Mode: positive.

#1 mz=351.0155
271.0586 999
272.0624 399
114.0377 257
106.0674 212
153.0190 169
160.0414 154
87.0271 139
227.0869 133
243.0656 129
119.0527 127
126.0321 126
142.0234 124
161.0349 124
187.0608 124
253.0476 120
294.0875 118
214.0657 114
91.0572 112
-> Tentative composition C15H11O8S+. This scan alone may not settle the call. Much of the strong signal is not assigned to this ion. It comes off at 4.4 min.

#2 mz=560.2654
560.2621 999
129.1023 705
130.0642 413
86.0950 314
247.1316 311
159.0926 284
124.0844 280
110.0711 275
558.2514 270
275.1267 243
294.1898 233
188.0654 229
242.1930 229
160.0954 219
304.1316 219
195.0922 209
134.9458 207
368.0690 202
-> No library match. No confident formula. It comes off at 4.5 min.

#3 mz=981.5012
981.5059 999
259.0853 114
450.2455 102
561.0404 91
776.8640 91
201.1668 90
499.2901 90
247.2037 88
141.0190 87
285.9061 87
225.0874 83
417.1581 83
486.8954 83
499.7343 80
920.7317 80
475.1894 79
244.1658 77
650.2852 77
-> Tentative composition C48H78NaO19+. It comes off at 5.5 min.

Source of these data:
Sample origin: Mus musculus
Instrument: maXis
Sex: female
Extract: ethanol-water (9:1)
Method: extraction ethanol-water (9:1); C18 positive ESI
Genotype: germ free
Health: healthy
Dataset: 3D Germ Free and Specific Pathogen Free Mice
Tags: mouse
